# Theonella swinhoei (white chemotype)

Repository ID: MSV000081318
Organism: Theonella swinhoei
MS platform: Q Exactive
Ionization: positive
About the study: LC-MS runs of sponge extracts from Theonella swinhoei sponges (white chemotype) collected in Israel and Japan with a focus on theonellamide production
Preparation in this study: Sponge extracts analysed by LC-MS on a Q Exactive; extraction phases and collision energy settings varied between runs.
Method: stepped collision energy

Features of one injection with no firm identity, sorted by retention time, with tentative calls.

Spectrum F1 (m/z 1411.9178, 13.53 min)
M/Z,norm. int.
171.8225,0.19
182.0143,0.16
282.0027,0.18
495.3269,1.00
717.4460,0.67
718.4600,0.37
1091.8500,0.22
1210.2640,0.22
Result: Best ion formula, uncertain: C78H132NaO20+.
Fragment ions: m/z 282.0027 C11H6O9+•

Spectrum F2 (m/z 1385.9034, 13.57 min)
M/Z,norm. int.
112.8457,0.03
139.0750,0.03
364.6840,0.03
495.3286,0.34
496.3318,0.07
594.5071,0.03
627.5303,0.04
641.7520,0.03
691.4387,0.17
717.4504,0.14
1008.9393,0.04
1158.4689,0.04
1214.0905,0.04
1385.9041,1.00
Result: Best ion formula, uncertain: C76H130NaO20+. This scan alone may not settle the call.

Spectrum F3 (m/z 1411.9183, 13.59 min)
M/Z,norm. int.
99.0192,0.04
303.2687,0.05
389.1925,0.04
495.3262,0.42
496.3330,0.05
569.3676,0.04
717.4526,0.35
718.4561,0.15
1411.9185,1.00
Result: Best ion formula, uncertain: C78H132NaO20+.
Fragment ions: m/z 303.2687 C21H35O+; m/z 389.1925 C29H25O+; m/z 496.3330 C33H45NaO2+•; m/z 1411.9185 C78H132NaO20+ precursor

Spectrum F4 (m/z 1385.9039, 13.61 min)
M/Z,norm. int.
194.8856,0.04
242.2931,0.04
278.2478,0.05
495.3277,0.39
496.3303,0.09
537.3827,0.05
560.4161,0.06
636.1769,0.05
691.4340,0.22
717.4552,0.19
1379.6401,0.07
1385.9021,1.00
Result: Best ion formula, uncertain: C76H130NaO20+. This scan alone may not settle the call.

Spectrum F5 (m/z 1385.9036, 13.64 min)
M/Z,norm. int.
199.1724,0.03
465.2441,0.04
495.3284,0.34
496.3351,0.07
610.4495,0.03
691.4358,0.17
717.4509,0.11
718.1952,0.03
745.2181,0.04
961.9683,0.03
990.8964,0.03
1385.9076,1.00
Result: Best ion formula, uncertain: C76H130NaO20+. This scan alone may not settle the call.
Candidates for C76H130O20 [M+Na]+, with the chance of each: hurghadolide A, COC1CC(C)OC(CCC(C)C(O)C(C)C2OC(=O)C=CC(C)=CCC(O)CC3C=CCC(CC(OC)C(C)C(O)CC(O)C(C)C(C(C)C(O)C(C)CCC4CC(OC)CC(C)O4)OC(=O)C(C)=CCC(O)CC4C=CCC(CC(OC)C(C)C(O)CC(O)C2C)O4)O3)C1 (0.22); something else (0.78)
Fragment ions: m/z 465.2441 C32H33O3+; m/z 1385.9076 C76H130NaO20+ precursor

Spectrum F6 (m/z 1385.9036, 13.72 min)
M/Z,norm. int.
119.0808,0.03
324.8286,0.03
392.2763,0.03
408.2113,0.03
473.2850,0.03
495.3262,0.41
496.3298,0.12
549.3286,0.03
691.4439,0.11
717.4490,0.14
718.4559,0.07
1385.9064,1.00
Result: Best ion formula, uncertain: C76H130NaO20+.

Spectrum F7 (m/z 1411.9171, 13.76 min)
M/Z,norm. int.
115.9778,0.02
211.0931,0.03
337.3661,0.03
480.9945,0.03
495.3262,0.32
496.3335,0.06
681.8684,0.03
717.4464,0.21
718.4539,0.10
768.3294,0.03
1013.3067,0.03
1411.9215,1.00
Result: Tentatively COC1CC(C)OC(CCC(C)C(O)C(C)C(O)C(C)C2CC(O)C(C)C(OC)CC3CC=CC(CC(O)CC=C(C)C=CC(=O)OC(C(C)C(O)C(C)C(O)C(C)CCC4CC(OC)CC(C)O4)CC(O)C(C)C(OC)CC4CC=CC(CC(O)CC=C(C)C=CC(=O)O2)O4)O3)C1 or a related isomer (C78H132O20, [M+Na]+). Another ion of the same compound would help confirm this.

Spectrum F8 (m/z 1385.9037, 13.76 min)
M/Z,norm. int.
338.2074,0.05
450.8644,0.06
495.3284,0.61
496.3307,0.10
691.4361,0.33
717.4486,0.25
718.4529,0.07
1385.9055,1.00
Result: Best ion formula, uncertain: C76H130NaO20+.

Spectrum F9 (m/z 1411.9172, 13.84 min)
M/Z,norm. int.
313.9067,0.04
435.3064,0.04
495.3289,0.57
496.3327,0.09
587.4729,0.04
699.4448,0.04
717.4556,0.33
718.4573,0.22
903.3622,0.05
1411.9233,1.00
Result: Best ion formula, uncertain: C78H132NaO20+.

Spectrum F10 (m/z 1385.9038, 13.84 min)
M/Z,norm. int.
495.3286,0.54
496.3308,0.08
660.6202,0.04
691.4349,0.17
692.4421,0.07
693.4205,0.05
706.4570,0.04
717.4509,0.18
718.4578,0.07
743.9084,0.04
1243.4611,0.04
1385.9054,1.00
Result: Best ion formula, uncertain: C76H130NaO20+.

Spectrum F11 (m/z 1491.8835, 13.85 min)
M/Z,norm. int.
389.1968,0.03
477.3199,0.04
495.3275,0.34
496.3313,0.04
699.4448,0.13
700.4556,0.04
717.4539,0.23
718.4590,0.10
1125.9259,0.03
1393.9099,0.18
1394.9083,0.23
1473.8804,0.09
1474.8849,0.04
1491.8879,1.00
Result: Precursor loses H2O to 1473.8804, H3PO4 to 1393.9099.

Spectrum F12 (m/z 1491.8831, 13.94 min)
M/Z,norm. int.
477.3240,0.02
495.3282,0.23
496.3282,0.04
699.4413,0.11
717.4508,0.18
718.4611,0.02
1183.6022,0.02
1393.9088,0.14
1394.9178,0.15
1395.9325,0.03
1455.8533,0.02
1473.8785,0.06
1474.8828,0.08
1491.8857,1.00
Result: Precursor loses H2O to 1473.8785, H3PO4 to 1393.9088.

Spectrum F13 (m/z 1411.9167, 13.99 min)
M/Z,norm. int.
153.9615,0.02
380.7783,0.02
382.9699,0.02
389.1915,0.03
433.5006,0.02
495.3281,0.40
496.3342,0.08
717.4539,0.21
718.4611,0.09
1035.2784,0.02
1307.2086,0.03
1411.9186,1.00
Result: Best ion formula, uncertain: C78H132NaO20+.
Fragment ions: m/z 389.1915 C29H25O+; m/z 1411.9186 C78H132NaO20+ precursor

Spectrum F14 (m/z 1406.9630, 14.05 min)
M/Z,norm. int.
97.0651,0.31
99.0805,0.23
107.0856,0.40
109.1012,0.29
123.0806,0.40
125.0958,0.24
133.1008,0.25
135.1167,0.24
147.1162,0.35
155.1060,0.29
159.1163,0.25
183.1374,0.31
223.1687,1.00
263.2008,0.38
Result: Best ion formula, uncertain: C78H136NO20+.
Fragment ions: m/z 97.0651 C6H9O+; m/z 99.0805 C6H11O+; m/z 107.0856 C8H11+; m/z 109.1012 C8H13+

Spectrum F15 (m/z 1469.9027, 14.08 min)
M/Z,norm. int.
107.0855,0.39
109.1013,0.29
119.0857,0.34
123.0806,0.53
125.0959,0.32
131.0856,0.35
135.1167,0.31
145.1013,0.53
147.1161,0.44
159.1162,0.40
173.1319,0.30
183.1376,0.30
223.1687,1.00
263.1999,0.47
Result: By mass alone: 119.0857 C9H11+, 109.1013 C8H13+, 107.0855 C8H11+.

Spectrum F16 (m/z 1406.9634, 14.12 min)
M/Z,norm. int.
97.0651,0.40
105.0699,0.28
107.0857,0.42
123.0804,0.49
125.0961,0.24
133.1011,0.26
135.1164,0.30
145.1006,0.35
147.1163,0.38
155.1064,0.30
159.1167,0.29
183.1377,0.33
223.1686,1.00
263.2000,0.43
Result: Best ion formula, uncertain: C78H136NO20+.
Fragment ions: m/z 97.0651 C6H9O+; m/z 105.0699 C8H9+; m/z 107.0857 C8H11+

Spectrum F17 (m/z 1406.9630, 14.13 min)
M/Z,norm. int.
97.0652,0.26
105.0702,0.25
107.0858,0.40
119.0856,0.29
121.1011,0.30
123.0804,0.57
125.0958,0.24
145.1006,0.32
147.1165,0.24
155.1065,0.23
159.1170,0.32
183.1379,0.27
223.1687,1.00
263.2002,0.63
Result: Best ion formula, uncertain: C78H136NO20+.
Fragment ions: m/z 97.0652 C6H9O+; m/z 105.0702 C8H9+; m/z 107.0858 C8H11+; m/z 119.0856 C9H11+

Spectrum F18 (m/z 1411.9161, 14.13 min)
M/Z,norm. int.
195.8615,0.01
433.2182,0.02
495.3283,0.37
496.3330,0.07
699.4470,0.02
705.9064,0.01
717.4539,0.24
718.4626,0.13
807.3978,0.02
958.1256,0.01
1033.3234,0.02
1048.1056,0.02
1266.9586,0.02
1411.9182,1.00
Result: Best ion formula, uncertain: C78H132NaO20+. This scan alone may not settle the call.

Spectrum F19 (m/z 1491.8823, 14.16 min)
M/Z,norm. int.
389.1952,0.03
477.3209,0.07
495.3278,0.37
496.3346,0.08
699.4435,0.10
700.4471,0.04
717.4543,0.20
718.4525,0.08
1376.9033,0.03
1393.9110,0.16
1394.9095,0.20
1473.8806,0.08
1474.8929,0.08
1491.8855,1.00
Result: Precursor loses H2O to 1473.8806, H3PO4 to 1393.9110.

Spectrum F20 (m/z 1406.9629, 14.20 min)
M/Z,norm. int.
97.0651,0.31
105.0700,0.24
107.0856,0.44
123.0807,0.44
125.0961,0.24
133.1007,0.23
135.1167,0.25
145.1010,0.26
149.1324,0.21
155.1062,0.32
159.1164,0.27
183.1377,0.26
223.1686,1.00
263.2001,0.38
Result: Best ion formula, uncertain: C78H136NO20+.
Fragment ions: m/z 97.0651 C6H9O+; m/z 105.0700 C8H9+; m/z 107.0856 C8H11+

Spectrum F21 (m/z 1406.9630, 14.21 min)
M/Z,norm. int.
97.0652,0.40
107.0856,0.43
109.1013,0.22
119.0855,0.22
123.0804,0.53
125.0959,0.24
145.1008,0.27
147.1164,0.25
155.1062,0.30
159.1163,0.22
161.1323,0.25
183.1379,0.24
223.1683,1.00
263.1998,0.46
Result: Best ion formula, uncertain: C78H136NO20+. This scan alone may not settle the call.
Fragment ions: m/z 97.0652 C6H9O+; m/z 107.0856 C8H11+; m/z 109.1013 C8H13+; m/z 119.0855 C9H11+

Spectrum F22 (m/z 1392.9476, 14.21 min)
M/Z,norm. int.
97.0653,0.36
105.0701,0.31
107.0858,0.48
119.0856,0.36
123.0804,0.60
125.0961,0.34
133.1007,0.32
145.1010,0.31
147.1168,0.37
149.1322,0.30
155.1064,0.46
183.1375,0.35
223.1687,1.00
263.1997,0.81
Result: Best ion formula, uncertain: C77H134NO20+.
Fragment ions: m/z 97.0653 C6H9O+; m/z 105.0701 C8H9+; m/z 107.0858 C8H11+; m/z 119.0856 C9H11+

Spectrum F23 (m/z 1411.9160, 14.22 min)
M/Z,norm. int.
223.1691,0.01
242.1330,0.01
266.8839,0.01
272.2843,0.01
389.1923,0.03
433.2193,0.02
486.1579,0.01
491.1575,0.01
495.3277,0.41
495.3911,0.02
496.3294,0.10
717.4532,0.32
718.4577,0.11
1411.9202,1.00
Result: Best ion formula, uncertain: C78H132NaO20+.

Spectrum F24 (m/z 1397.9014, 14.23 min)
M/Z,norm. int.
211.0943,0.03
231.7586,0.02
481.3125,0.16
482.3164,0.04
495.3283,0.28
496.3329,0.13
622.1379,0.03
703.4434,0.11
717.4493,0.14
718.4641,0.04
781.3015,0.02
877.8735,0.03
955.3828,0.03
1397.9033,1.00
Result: Best ion formula, uncertain: C77H130NaO20+.
Candidates for C77H130O20 [M+Na]+, with the chance of each: COC1CC(C)OC(CCC(C)C(O)C(C)C2CC(O)CC(O)C(C)C(OC)CC3CC=CC(CC(O)CC=C(C)C=CC(=O)OC(C(C)CCC4CC(OC)CC(C)O4)C(C)C(O)C(C)C(O)CC(O)C(C)C(OC)CC4CC=CC(CC(O)CC=C(C)C=CC(=O)O2)O4)O3)C1 (0.19); swinholide G, COC1CC(C)OC(CCC(C)C(O)C(C)C2CC(O)CC(O)C(C)C(OC)CC3CC=CC(CC(O)CC=C(C)C=CC(=O)OC(C(C)C(O)C(C)CCC4CC(OC)CC(C)O4)C(C)C(O)CC(O)C(C)C(OC)CC4CC=CC(CC(O)CC=C(C)C=CC(=O)O2)O4)O3)C1 (0.11); swinholide B, COC1CC(C)OC(CCC(C)C(O)C(C)C2OC(=O)C=CC(C)=CCC(O)CC3C=CCC(CC(OC)C(C)C(O)CC(O)C(C)C(C(C)C(O)C(C)CCC4CC(OC)CC(C)O4)OC(=O)C=CC(C)=CCC(O)CC4C=CCC(CC(OC)CC(O)CC(O)C2C)O4)O3)C1 (0.11); Swinholide C/G, COC1CC(C)OC(CCC(C)C(O)C(C)C2OC(=O)C=CC(C)=CCC(O)CC3C=CCC(CC(OC)C(C)C(O)CC(O)C(C)C(C(C)C(O)C(C)CCC4CC(O)CC(C)O4)OC(=O)C=CC(C)=CCC(O)CC4C=CCC(CC(OC)C(C)C(O)CC(O)C2C)O4)O3)C1 (0.08); swinholide D, COC1CC(C)OC(CCC(C)C(O)C(C)C2OC(=O)C=CC(C)=CCC(O)CC3C=CCC(CC(OC)C(C)C(O)CC(O)C(C)C(C(C)C(O)C(C)CCC4CC(OC)CC(C)O4)OC(=O)C=CC(C)=CCC(O)CC4C=CCC(CC(O)C(C)C(O)CC(O)C2C)O4)O3)C1 (0.04); something else (0.47)
Fragment ions: m/z 211.0943 C9H16NaO4+; m/z 481.3125 C34H41O2+; m/z 1397.9033 C77H130NaO20+ precursor

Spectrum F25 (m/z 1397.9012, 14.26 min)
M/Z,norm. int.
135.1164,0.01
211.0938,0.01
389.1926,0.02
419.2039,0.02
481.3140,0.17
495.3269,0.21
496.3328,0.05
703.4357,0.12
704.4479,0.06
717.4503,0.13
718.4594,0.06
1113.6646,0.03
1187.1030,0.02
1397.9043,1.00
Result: Best ion formula, uncertain: C77H130NaO20+.

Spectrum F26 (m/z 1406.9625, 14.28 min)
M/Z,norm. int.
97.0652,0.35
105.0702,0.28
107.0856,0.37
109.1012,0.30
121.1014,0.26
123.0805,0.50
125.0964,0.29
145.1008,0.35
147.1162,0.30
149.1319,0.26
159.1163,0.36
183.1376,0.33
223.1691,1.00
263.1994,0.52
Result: Best ion formula, uncertain: C78H136NO20+.

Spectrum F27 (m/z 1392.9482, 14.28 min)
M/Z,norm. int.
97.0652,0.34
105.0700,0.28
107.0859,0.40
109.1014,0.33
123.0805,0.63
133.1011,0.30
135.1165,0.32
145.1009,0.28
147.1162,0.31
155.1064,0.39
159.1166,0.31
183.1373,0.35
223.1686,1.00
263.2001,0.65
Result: Best ion formula, uncertain: C77H134NO20+.
Fragment ions: m/z 97.0652 C6H9O+; m/z 105.0700 C8H9+; m/z 107.0859 C8H11+; m/z 109.1014 C8H13+

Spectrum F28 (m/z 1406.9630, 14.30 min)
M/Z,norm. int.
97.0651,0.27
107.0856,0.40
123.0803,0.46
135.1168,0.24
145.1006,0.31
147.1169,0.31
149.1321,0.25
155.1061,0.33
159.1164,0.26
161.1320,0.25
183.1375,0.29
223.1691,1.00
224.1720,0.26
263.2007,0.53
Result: Best ion formula, uncertain: C78H136NO20+.
Fragment ions: m/z 97.0651 C6H9O+; m/z 107.0856 C8H11+

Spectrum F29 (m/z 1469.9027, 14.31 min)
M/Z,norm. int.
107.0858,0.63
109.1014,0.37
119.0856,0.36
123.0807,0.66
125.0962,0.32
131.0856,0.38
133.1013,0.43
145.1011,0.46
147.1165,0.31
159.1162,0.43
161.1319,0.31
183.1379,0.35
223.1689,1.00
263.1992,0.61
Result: By mass alone: 119.0856 C9H11+, 109.1014 C8H13+, 107.0858 C8H11+.
